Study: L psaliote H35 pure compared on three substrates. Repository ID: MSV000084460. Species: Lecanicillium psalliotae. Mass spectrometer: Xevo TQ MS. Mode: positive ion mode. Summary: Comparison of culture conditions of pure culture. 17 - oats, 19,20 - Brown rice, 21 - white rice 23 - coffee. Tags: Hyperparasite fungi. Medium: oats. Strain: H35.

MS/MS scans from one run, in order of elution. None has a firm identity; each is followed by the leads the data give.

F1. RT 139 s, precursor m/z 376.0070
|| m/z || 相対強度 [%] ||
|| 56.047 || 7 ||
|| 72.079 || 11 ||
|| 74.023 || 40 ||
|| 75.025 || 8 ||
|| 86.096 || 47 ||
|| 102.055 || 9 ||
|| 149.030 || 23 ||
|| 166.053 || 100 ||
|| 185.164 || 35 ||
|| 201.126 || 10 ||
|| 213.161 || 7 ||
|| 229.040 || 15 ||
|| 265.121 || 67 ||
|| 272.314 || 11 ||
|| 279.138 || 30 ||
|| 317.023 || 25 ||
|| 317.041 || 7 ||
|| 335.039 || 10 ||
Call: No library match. No formula scored well. Low-mass fragments fit 102.055 C4H8NO2+, 86.096 C5H12N+, 74.023 C2H4NO2+. Commonly read as 86.096 (leucine or isoleucine immonium), though other structures fit.

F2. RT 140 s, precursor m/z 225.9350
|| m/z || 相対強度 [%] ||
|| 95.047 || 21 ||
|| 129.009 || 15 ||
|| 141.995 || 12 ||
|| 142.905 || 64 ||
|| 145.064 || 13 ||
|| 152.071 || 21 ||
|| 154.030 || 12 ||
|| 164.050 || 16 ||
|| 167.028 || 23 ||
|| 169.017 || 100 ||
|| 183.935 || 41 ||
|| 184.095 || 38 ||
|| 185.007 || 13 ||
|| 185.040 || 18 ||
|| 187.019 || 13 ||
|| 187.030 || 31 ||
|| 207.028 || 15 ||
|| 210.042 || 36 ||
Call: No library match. No formula scored well.

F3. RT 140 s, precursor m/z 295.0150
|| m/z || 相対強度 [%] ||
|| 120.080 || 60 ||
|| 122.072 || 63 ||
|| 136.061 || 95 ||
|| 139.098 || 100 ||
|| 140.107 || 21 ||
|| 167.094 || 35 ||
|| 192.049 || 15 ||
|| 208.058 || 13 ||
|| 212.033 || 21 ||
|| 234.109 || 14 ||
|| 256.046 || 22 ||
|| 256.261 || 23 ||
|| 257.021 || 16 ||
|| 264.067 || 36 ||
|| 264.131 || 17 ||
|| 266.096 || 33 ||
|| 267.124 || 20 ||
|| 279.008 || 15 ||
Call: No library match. No formula scored well.

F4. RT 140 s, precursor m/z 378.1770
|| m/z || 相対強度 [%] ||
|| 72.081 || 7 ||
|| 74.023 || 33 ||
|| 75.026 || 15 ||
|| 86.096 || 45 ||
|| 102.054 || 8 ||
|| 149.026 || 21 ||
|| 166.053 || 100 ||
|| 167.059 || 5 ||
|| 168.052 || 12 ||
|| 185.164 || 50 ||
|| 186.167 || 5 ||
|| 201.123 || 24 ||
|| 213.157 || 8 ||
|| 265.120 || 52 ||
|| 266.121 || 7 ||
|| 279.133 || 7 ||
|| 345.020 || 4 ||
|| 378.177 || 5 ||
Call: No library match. No formula scored well. Low-mass fragments fit 86.096 C5H12N+, 74.023 C2H4NO2+, 72.081 C4H10N+. Commonly read as 86.096 (leucine or isoleucine immonium), though other structures fit.

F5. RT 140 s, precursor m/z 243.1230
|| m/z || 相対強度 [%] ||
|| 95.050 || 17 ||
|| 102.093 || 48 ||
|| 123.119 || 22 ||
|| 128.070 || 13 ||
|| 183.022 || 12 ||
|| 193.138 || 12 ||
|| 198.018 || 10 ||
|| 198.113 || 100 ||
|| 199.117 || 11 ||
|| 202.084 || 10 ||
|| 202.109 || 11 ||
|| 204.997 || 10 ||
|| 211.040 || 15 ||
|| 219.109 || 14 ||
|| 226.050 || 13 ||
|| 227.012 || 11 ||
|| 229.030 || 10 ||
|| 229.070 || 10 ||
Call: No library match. No formula scored well. Low-mass fragments fit 95.050 C6H7O+.

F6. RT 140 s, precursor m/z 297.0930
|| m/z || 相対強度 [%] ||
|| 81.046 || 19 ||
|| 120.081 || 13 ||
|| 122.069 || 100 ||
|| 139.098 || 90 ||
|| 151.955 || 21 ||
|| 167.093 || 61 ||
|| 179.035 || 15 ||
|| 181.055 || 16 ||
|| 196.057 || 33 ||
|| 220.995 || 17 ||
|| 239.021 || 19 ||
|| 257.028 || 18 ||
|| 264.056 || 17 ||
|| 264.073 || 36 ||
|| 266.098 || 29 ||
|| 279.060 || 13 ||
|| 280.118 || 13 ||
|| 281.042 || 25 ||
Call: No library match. No formula scored well. Low-mass fragments fit 139.098 C6H11N4+, 81.046 C4H5N2+.

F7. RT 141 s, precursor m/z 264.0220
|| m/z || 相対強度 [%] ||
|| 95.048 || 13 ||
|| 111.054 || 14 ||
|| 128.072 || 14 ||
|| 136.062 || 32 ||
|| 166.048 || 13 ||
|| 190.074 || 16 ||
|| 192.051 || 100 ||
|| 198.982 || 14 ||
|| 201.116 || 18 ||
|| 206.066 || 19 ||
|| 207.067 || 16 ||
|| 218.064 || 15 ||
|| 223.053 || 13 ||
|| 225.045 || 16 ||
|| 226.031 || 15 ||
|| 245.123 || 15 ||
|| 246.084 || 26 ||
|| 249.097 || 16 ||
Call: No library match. No formula scored well.

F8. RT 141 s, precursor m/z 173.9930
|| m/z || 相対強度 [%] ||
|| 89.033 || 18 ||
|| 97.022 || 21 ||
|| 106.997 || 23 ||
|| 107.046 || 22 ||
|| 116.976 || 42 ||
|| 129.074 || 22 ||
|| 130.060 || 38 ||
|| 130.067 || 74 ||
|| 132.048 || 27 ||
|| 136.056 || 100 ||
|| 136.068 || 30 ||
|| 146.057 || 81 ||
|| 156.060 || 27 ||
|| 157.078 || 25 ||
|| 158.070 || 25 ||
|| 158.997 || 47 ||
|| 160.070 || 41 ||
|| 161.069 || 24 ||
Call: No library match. No formula scored well.

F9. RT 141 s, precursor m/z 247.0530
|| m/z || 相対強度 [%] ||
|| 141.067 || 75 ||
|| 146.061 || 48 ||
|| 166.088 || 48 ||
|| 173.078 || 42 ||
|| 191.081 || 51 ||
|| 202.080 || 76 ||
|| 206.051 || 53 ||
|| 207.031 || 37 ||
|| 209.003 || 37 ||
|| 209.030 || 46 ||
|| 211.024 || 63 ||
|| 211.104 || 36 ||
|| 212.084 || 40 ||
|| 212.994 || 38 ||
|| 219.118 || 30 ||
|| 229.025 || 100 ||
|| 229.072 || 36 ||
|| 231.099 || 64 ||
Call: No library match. No formula scored well.

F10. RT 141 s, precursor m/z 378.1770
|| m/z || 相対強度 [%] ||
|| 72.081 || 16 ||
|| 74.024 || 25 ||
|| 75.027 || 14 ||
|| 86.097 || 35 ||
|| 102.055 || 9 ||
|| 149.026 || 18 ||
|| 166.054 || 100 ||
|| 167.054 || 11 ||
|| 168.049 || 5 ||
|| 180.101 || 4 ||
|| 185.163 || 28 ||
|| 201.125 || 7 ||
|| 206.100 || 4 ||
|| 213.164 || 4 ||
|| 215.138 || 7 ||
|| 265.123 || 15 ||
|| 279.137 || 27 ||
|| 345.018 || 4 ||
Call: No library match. No formula scored well. Low-mass fragments fit 86.097 C5H12N+, 74.024 C2H4NO2+, 72.081 C4H10N+. Commonly read as 86.097 (leucine or isoleucine immonium), though other structures fit.

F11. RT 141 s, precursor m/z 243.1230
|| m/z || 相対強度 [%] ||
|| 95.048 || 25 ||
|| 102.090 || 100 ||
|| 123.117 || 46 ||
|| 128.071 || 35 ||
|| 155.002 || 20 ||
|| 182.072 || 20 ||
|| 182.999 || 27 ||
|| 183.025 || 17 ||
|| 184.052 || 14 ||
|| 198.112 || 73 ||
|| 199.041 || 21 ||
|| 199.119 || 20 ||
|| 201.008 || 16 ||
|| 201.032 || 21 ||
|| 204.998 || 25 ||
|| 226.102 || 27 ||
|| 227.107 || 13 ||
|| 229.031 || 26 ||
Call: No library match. No formula scored well. Low-mass fragments fit 123.117 C9H15+.

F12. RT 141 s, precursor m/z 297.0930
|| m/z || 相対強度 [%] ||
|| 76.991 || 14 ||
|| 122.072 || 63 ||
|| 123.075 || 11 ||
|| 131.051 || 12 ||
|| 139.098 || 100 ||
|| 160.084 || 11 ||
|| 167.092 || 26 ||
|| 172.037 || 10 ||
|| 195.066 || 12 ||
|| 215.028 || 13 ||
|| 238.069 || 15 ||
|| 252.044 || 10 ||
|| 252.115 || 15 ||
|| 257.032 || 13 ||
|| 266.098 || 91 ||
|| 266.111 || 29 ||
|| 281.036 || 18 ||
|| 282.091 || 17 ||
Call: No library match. No formula scored well. Low-mass fragments fit 139.098 C6H11N4+.

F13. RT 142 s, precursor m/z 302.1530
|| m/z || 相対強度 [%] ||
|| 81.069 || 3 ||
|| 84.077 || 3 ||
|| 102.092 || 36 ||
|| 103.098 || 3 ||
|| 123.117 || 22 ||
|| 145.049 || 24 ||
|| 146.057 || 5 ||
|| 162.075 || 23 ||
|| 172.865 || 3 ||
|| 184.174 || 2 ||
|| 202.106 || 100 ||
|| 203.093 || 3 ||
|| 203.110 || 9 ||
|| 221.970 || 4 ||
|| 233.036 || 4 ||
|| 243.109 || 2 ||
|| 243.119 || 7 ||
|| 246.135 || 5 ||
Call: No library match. No formula scored well. Low-mass fragments fit 123.117 C9H15+, 102.092 C5H12NO+.

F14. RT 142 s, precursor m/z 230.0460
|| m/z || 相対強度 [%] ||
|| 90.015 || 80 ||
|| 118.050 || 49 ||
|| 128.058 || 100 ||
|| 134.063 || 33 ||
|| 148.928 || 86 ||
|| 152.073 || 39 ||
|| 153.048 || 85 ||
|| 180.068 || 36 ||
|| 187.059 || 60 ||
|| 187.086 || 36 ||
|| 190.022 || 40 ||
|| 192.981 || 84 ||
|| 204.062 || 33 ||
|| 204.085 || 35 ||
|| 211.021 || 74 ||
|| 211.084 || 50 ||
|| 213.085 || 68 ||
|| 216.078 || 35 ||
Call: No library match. No formula scored well.

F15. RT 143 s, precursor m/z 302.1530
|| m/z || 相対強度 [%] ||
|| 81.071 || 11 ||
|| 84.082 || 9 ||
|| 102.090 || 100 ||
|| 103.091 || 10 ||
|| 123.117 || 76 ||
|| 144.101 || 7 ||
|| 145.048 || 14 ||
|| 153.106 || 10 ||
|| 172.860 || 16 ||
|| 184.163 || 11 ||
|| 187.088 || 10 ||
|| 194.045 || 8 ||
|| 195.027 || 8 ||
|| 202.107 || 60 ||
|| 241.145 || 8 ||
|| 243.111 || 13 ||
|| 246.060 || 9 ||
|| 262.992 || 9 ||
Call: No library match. No formula scored well. Low-mass fragments fit 123.117 C9H15+.

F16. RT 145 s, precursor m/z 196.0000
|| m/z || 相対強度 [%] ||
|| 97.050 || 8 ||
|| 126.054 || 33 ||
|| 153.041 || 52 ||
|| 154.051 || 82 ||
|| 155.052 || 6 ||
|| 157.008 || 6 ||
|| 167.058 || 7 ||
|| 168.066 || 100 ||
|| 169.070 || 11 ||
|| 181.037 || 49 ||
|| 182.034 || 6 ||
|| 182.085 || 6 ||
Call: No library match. No formula scored well.

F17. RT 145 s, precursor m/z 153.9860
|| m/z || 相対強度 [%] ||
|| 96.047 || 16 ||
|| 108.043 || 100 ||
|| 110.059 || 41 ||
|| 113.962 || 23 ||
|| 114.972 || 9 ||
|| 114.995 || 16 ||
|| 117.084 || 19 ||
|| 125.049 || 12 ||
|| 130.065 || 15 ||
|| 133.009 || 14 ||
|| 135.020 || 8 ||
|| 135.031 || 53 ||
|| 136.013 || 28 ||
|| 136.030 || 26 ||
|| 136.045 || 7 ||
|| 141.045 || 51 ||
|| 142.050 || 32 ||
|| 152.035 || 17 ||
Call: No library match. No formula scored well.

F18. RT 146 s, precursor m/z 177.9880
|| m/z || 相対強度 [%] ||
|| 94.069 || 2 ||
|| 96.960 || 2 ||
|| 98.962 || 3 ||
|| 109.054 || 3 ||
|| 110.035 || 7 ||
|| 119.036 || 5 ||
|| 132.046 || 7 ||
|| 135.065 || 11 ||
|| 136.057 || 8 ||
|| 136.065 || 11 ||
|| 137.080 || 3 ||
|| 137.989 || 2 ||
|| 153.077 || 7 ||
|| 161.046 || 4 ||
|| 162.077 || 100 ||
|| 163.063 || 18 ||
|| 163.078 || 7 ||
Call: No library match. No formula scored well.

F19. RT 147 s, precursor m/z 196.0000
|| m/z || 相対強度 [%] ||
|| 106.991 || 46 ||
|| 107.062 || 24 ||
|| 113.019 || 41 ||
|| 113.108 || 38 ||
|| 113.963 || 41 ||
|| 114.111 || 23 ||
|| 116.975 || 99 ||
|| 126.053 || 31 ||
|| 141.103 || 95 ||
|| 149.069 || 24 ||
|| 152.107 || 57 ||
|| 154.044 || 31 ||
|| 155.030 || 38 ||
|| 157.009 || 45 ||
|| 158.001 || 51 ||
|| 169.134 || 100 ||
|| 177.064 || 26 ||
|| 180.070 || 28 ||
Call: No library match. No formula scored well.

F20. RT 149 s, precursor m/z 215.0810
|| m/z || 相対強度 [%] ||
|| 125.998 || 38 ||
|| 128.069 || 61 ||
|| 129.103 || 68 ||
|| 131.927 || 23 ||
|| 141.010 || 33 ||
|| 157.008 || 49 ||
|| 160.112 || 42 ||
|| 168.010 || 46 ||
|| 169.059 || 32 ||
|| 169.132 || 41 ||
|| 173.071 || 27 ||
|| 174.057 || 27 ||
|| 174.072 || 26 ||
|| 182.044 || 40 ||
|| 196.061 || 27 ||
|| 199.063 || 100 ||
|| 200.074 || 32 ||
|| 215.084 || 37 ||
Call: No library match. No formula scored well. Neutral losses: C2H2O to 173.071.

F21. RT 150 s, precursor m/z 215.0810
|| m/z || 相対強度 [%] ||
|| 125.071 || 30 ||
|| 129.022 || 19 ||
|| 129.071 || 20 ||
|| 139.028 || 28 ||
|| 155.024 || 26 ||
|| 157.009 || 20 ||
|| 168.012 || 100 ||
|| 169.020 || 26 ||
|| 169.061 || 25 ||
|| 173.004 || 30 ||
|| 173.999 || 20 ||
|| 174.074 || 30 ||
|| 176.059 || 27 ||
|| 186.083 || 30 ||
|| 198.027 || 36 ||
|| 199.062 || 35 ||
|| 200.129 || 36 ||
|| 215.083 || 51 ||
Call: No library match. No formula scored well. Low-mass fragments fit 129.071 C10H9+.

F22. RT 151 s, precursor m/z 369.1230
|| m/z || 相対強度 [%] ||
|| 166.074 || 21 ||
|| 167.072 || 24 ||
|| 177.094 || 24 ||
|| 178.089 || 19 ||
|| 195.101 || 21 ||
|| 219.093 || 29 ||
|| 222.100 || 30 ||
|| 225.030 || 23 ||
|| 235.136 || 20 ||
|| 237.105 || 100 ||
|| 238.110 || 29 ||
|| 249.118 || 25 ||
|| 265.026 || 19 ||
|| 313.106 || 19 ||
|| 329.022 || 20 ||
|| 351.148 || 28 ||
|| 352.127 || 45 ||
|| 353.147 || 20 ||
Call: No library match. No formula scored well.

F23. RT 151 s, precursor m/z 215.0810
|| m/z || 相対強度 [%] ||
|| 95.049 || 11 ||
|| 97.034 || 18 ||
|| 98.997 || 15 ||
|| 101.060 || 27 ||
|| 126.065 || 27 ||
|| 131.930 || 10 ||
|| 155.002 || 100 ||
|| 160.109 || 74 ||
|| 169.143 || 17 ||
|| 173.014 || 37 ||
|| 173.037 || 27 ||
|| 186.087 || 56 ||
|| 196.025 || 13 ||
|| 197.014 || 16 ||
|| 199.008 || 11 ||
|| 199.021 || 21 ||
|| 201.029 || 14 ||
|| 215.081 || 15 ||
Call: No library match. No formula scored well. Low-mass fragments fit 95.049 C6H7O+.

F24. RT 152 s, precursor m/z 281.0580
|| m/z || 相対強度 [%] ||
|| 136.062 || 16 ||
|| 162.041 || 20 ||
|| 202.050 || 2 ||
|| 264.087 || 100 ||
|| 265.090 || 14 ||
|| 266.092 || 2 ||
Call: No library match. No formula scored well. Low-mass fragments fit 162.041 C6H4N5O+, 136.062 C5H6N5+. Commonly read as 136.062 (protonated adenine), though other structures fit.

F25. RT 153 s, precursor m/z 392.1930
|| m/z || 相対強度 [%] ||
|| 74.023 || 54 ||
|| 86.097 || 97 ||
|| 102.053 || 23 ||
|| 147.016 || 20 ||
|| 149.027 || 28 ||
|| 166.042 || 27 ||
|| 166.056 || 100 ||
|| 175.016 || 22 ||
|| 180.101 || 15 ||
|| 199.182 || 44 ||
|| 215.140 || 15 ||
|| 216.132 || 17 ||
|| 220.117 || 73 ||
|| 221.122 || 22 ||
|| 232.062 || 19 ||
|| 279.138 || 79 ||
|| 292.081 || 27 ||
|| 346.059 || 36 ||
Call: Best ion formula, uncertain: C18H26N5O5+. This scan alone may not settle the call. Confidence 0.65.
Structure candidates for C18H25N5O5 [M+H]+, most likely first: 0.04 CC1(C)OC2C(CO)OC(n3cnc4c(NC5CCCOC5)ncnc43)C2O1; 0.04 CC1(C)OC2C(CO)OC(n3cnc4c(NC5CCOCC5)ncnc43)C2O1; 0.03 CC1(C)OC2C(CO)OC(n3cnc4c(NC5CCC(O)C5)ncnc43)C2O1; 0.03 CC1(C)OC2C(CO)OC(n3cnc4c(NC5CCCC5O)ncnc43)C2O1; 0.86 not listed
